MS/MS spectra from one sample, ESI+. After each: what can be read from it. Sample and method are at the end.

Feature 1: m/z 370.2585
peak_list = {81.0699: (21, "C6H9+"), 95.0853: (36, "C7H11+"), 105.0696: (20, "C8H9+"), 107.0853: (29, "C8H11+"), 109.1010: (29, "C8H13+"), 119.0853: (24, "C9H11+"), 121.1008: 26, 123.0802: (21, "C8H11O+"), 133.1009: 22, 145.1010: 20, 165.0908: (23, "C10H13O2+"), 271.2060: (39, "C19H27O+ (loss of CH9NO4)"), 289.2164: (55, "C19H29O2+ (loss of CH7NO3)"), 299.2010: (38, "C20H27O2+ (loss of H9NO3)"), 307.2272: (19, "C19H31O3+ (loss of CH5NO2)"), 317.2117: 85, 335.1840: 40, 335.2224: 100}
Call: Ion C20H36NO5+, likely [M+NH4]+ of C20H32O5; structure open. Estimated probability 0.98. Eluted at 520 s.

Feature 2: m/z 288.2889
peak_list = {81.0698: (1, "C6H9+"), 85.1012: (2, "C6H13+"), 88.0755: (14, "C4H10NO+"), 95.0854: (2, "C7H11+ (loss of C10H27NO2)"), 106.0860: (22, "C4H12NO2+ (loss of C13H26)"), 109.1009: (2, "C8H13+ (loss of C9H25NO2)"), 113.0595: 2, 123.1165: (1, "C9H15+ (loss of C8H23NO2)"), 141.1270: (2, "C9H17O+ (loss of C8H21NO)"), 207.1734: 1, 227.1999: 2, 235.1679: 1, 242.1553: 1, 246.1847: 1, 253.1796: 1, 270.1496: 4, 270.1864: 1, 288.2887: (100, "C17H38NO2+ (precursor)")}
Call: The ion is C17H38NO2+. Estimated probability 0.97. Eluted at 553 s.
Possible structures for C17H34O2 [M+NH4]+ (probability): Methyl hexadecanoate, CCCCCCCCCCCCCCCC(=O)OC (0.25) | FA 17:0, CCCCCCCCCCCCCCCCC(=O)O (0.16) | not listed (0.59)

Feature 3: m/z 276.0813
peak_list = {168.0837: (19, "C9H14NS+ (loss of C3H5ClO2)"), 244.0551: (100, "C11H15ClNOS+ (loss of CH4O)"), 258.1506: 6}
Call: [M+H]+ of C12H18ClNO2S, probably Dimethenamid, COCC(C)N(C(=O)CCl)c1c(C)csc1C. Estimated probability 0.88. Eluted at 557 s.
Possible structures for C12H18ClNO2S [M+H]+ (probability): Dimethenamid, COCC(C)N(C(=O)CCl)c1c(C)csc1C (0.88) | COC(C)CN(C(=O)CCl)c1c(C)csc1C (0.04) | not listed (0.08)
